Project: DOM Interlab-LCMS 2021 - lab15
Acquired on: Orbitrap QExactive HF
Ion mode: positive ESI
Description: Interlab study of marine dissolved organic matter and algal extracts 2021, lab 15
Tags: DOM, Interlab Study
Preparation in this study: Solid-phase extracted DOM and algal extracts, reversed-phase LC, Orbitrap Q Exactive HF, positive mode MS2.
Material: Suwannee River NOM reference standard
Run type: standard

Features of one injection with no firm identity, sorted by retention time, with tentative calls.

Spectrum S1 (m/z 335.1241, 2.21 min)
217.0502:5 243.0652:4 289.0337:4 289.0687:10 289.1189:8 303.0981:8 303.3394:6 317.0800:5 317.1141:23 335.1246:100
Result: Likely formula C16H18N2O6 ([M+H]+, ion C16H19N2O6+). (p = 0.70).
Assigned peaks: 217.0502 C12H9O4+; 289.1189 C15H17N2O4+ loss of CH2O2; 303.0981 C15H15N2O5+ loss of CH4O; 317.1141 C16H17N2O5+ loss of H2O; 335.1246 C16H19N2O6+ (precursor)

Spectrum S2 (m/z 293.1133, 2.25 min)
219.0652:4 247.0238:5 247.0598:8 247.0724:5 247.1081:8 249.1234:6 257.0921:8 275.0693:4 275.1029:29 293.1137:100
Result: Likely formula C14H16N2O5 ([M+H]+, ion C14H17N2O5+). (p = 0.72).
Assigned peaks: 219.0652 C12H11O4+ loss of C2H6N2O; 247.0724 C12H11N2O4+ loss of C2H6O; 247.1081 C13H15N2O3+ loss of CH2O2; 275.1029 C14H15N2O4+ loss of H2O; 293.1137 C14H17N2O5+ (precursor)

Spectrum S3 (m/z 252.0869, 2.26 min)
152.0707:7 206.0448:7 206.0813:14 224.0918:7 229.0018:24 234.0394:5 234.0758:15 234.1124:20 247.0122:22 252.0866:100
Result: Best ion formula, uncertain: C12H14NO5+.

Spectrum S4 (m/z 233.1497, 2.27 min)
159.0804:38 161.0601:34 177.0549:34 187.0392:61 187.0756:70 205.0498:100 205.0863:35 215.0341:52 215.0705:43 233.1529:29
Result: Best ion formula, uncertain: C10H21N2O4+.

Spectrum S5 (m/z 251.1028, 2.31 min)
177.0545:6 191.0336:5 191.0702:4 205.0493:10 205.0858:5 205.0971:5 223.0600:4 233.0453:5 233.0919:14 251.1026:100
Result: Best ion formula, uncertain: C12H15N2O4+.

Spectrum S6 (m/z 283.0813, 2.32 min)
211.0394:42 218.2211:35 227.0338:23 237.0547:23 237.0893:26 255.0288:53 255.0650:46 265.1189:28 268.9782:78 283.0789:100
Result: No formula scored well. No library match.

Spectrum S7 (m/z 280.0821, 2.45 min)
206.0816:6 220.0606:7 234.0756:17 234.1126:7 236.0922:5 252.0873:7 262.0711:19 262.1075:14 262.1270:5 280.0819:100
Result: Likely formula C13H13NO6 ([M+H]+, ion C13H14NO6+). (p = 0.73).
Assigned peaks: 206.0816 C11H12NO3+ loss of C2H2O3; 220.0606 C11H10NO4+ loss of C2H4O2; 236.0922 C12H14NO4+ loss of CO2; 252.0873 C12H14NO5+ loss of CO; 262.0711 C13H12NO5+ loss of H2O; 280.0819 C13H14NO6+ (precursor)

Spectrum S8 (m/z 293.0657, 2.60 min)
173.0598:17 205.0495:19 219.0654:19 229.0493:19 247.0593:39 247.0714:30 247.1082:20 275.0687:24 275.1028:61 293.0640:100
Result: Best ion formula, uncertain: C14H13O7+.

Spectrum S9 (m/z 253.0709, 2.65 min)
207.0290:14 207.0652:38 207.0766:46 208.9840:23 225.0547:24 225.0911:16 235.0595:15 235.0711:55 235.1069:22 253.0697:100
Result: Precursor loses CH2O2 to 207.0652, C2H6O to 207.0290. No formula scored well. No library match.

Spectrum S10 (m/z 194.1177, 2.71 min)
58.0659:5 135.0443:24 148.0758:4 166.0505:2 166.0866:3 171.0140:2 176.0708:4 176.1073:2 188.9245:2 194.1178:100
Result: Likely formula C11H15NO2 ([M+H]+, ion C11H16NO2+). This scan alone may not settle the call. (p = 0.78).
Assigned peaks: 58.0659 C3H8N+; 135.0443 C8H7O2+ loss of C3H9N; 148.0758 C9H10NO+ loss of C2H6O; 166.0866 C9H12NO2+ loss of C2H4; 176.1073 C11H14NO+ loss of H2O; 194.1178 C11H16NO2+ (precursor)

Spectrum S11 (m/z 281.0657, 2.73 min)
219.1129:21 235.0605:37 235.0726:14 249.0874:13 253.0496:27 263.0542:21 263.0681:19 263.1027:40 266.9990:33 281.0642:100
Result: Best ion formula, uncertain: C13H13O7+.

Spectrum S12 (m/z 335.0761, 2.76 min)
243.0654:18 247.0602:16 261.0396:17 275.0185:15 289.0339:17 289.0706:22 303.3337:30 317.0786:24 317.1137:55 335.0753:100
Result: Composition C16H15O8+; not identified further.

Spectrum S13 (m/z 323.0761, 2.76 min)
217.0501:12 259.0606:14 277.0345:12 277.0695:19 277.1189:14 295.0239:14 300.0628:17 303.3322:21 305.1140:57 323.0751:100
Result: Best ion formula, uncertain: C15H15O8+.

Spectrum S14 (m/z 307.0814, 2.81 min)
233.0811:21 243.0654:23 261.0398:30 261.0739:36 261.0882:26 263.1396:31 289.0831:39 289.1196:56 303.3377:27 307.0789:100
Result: Composition C15H15O7+; not identified further. (p = 0.94).
Assigned peaks: 233.0811 C13H13O4+ loss of C2H2O3; 243.0654 C14H11O4+ loss of CH2O2 + H2O; 261.0398 C13H9O6+ loss of C2H6O; 307.0789 C15H15O7+ (precursor)

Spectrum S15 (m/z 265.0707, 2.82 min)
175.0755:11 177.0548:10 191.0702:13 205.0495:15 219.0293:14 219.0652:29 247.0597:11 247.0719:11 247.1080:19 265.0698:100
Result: Precursor loses CH2O2 to 219.0652, C2H6O to 219.0293, C2H4O2 to 205.0495, C2H2O3 to 191.0702. No formula scored well. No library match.

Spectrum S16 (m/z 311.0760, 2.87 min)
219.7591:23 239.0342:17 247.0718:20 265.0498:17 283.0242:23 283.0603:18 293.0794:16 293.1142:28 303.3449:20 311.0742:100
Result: No formula scored well. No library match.

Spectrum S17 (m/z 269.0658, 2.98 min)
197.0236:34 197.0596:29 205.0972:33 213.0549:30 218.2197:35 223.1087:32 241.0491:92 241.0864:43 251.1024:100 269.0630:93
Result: No formula scored well. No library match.

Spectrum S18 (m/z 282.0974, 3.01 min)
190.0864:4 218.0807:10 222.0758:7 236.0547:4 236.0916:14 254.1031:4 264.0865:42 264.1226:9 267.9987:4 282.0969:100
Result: Composition C13H16NO6+; not identified further.

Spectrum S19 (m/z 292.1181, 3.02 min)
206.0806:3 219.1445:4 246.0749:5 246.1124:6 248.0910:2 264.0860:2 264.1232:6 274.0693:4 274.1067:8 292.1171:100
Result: Precursor loses CO to 264.1232. No formula scored well. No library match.

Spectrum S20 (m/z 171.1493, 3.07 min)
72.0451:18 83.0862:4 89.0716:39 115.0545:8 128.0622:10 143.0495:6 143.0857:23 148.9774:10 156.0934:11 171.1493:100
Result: Tentatively 3-Cyclohexyl-1,1-dimethylurea, CN(C)C(=O)NC1CCCCC1 (C9H18N2O, [M+H]+).

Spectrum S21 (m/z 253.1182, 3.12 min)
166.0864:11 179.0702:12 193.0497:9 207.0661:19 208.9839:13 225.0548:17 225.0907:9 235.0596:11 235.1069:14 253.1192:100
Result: Likely formula C12H16N2O4 ([M+H]+, ion C12H17N2O4+).

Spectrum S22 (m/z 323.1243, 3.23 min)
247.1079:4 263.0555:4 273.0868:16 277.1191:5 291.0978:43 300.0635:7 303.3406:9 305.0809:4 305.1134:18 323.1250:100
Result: Best ion formula, uncertain: C15H19N2O6+. (p = 0.81).
Assigned peaks: 247.1079 C13H15N2O3+ loss of C2H4O3; 263.0555 C13H11O6+ loss of C2H8N2; 277.1191 C14H17N2O4+ loss of CH2O2; 291.0978 C14H15N2O5+ loss of CH4O; 305.1134 C15H17N2O5+ loss of H2O; 323.1250 C15H19N2O6+ (precursor)

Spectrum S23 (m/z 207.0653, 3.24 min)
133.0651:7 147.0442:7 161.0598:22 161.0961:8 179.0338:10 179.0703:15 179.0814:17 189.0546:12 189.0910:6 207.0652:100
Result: Precursor loses H2O to 189.0546, CO to 179.0703, C2H4 to 179.0338, CH2O2 to 161.0598. No formula scored well. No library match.

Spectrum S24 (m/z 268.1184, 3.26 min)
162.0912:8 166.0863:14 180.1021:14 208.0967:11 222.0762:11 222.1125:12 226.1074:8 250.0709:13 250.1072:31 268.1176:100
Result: Likely formula C13H17NO5 ([M+H]+, ion C13H18NO5+).

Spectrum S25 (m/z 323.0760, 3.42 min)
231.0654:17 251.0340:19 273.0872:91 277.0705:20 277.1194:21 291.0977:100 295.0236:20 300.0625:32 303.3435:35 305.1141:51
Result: Best ion formula, uncertain: C15H15O8+.

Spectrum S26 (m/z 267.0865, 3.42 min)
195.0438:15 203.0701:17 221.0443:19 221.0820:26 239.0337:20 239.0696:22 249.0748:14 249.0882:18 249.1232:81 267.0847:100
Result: Best ion formula, uncertain: C13H15O6+. This spectrum alone may not be enough to confirm it.

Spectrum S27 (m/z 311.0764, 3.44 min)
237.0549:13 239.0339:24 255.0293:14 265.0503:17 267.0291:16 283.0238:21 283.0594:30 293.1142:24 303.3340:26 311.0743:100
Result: No formula scored well. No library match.

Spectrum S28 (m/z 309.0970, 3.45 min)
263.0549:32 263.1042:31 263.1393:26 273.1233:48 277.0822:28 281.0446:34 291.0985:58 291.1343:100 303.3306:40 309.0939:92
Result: Best ion formula, uncertain: C15H17O7+.

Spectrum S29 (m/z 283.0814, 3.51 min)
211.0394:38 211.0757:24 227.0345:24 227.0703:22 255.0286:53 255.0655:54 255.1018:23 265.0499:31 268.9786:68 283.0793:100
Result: No formula scored well. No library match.

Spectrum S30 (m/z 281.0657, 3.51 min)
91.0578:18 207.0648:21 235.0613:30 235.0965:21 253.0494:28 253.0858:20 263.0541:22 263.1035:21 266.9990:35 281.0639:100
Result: Precursor loses CH2O2 to 235.0613. No formula scored well. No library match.

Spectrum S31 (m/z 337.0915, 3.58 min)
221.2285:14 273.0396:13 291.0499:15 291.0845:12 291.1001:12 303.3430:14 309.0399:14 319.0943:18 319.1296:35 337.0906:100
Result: Precursor loses C2H6O to 291.0499. No formula scored well. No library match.

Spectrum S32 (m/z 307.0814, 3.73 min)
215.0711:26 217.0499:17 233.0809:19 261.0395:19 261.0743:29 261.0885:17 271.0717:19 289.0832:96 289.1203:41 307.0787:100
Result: Precursor loses C2H2O3 to 233.0809. No formula scored well. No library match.

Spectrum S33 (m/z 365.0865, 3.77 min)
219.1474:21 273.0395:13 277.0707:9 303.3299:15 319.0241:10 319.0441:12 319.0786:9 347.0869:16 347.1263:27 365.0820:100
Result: No formula scored well. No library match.

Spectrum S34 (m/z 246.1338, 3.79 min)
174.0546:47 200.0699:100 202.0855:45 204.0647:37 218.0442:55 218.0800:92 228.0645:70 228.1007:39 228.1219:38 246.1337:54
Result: Best ion formula, uncertain: C11H20NO5+.
